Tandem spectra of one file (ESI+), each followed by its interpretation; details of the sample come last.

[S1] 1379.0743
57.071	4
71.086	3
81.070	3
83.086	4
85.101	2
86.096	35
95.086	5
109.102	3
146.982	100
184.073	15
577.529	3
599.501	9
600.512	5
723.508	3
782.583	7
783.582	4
Small ions: 95.086 C7H11+, 86.096 C5H12N+. Retention 5.9 min.

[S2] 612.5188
57.070	26	C4H9+
67.054	41	C5H7+
69.070	52	C5H9+
81.070	78	C6H9+
83.086	55	C6H11+
95.085	80	C7H11+
97.101	65	C7H13+
107.085	26	C8H11+
109.101	55	C8H13+
111.117	24	C8H15+
121.101	34	C9H13+
123.117	29	C9H15+
245.226	27	C18H29+
263.236	34	C18H31O+
279.231	100	C18H31O2+
281.247	27	C18H33O2+
299.257	39	C18H35O3+
561.487	24
Likely the lipid FA 36:3;O4 (C36H66O6, [M+NH4]+). Retention 5.9 min.

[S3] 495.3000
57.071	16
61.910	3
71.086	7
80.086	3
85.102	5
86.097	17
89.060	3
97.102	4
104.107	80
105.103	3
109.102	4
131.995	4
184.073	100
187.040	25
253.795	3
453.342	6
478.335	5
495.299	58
Small ions: 104.107 C5H14NO+, 86.097 C5H12N+, 71.086 C5H11+, 57.071 C4H9+. Possible markers: 104.107 (choline). Retention 5.9 min.

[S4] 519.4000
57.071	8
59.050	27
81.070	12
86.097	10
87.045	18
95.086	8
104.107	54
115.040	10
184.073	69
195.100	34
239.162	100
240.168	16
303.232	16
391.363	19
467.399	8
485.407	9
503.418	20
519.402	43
Small ions: 115.040 C5H7O3+, 104.107 C5H14NO+, 95.086 C7H11+, 87.045 C4H7O2+, 86.097 C5H12N+, 81.070 C6H9+, 59.050 C3H7O+, 57.071 C4H9+. Possible markers: 104.107 (choline). Retention 5.9 min.

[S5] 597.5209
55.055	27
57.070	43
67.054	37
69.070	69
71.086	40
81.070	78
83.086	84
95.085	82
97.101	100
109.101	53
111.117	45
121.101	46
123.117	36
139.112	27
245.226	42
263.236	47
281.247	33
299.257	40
Small ions: 123.117 C9H15+, 121.101 C9H13+, 111.117 C8H15+, 109.101 C8H13+, 97.101 C7H13+, 95.085 C7H11+, 83.086 C6H11+, 81.070 C6H9+, 71.086 C5H11+, 69.070 C5H9+, 67.054 C5H7+, 57.070 C4H9+, 55.055 C4H7+. Ranked ion formulas (unconfirmed): C35H69N2O5+ 0.43; C40H69O3+ 0.20. Retention 5.9 min.

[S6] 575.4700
55.055	19	C4H7+
67.054	40	C5H7+
69.070	35	C5H9+
81.070	60	C6H9+
83.085	38	C6H11+
93.070	22	C7H9+
95.085	60	C7H11+
97.101	41	C7H13+
107.086	22	C8H11+
109.101	38	C8H13+
119.086	23	C9H11+
121.101	33	C9H13+
125.096	27	C8H13O+
133.101	21	C10H13+
297.202	100
557.455	23	C36H61O4+
559.471	24
575.467	25	C36H63O5+ (precursor)
Ion formula probably C36H63O5+. This scan alone may not settle the call. Retention 5.9 min.

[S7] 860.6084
67.055	2
81.071	2
82.066	2
86.097	3
95.086	3
146.982	5
184.073	4
250.252	10	C17H32N+
256.267	2
262.214	3
262.252	100	C18H32N+
263.256	22
264.268	5	C18H34N+
280.263	12	C18H34NO+
281.270	2
500.483	4	C34H62NO+
518.493	13	C34H64NO2+
519.498	5
A weak lead: Hex2Cer 34:2;O2, C46H85NO13, [M+H]+. Retention 5.9 min.

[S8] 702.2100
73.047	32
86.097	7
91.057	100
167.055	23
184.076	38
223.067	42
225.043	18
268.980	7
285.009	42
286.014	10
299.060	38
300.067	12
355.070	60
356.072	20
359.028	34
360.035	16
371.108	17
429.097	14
Reads as siloxane background ion. Retention 5.9 min.

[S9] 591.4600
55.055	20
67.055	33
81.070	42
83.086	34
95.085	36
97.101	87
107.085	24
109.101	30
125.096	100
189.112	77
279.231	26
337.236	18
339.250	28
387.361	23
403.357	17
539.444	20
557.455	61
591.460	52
Ranked ion formulas (unconfirmed): C36H63O6+ 0.51. If right, neutral C36H62O6, [M+H]+. Assuming C36H63O6+: fragment formulas: 403.357 C27H47O2+, 387.361 C27H47O+, 337.236 C20H33O4+, 279.231 C18H31O2+, 189.112 C9H17O4+, 125.096 C8H13O+, 109.101 C8H13+, 107.085 C8H11+, 97.101 C7H13+, 95.085 C7H11+, 83.086 C6H11+, 81.070 C6H9+, 67.055 C5H7+, 55.055 C4H7+. Retention 5.9 min.

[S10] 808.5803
57.070	7	C4H9+
67.054	7	C5H7+
69.070	4
71.073	3
71.086	5	C5H11+
81.070	10	C6H9+
86.096	48	C5H12N+
95.085	9	C7H11+
97.101	3
109.101	5	C8H13+
146.982	100	C2H5NaO4P+
184.073	28
264.268	10
603.535	4
625.515	14
626.514	7
749.510	7	C41H75NaO8P+
808.584	3	C44H84NNaO8P+ (precursor)
C44H84NNaO8P+; most likely C44H84NO8P as [M+Na]+. No structure assigned. Class: Glycerophospholipids. Retention 5.9 min.

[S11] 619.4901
337.234	4	C18H34NaO4+
338.238	2
339.250	100	C18H36NaO4+
340.254	41
341.256	5
619.490	52	C36H68NaO6+ (precursor)
Ion formula probably C36H68NaO6+. Retention 5.9 min.

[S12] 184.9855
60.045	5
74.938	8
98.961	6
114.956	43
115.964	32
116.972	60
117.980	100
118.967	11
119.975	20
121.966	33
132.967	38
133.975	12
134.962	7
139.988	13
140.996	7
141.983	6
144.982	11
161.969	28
Reads as inorganic or metal-containing ion. Retention 6.0 min.

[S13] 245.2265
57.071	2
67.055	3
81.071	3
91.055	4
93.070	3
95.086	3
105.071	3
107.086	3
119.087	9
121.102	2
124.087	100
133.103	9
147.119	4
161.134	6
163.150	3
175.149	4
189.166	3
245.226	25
Ion formula probably C18H29+. This ion alone may not settle the call. Some main peaks are unassigned, so the spectrum may be mixed. Retention 6.0 min.

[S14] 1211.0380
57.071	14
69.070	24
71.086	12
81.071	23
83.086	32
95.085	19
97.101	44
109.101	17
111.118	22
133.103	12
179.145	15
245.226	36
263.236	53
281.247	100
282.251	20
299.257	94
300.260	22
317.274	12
Small ions: 109.101 C8H13+, 97.101 C7H13+, 95.085 C7H11+, 83.086 C6H11+, 81.071 C6H9+, 71.086 C5H11+, 69.070 C5H9+, 57.071 C4H9+. Retention 6.0 min.

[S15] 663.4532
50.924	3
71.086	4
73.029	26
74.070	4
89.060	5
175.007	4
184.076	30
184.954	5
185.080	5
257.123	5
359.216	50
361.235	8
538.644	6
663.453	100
Small ions: 89.060 C4H9O2+, 74.070 C2H8N3+, 73.029 C3H5O2+, 71.086 C5H11+. Retention 6.0 min.

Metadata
Sample origin: Homo sapiens
MS platform: Q Exactive
Preparation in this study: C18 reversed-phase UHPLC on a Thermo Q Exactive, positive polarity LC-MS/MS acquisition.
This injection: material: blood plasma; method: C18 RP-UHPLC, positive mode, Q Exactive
Dataset: ONR HumanStudy
Repository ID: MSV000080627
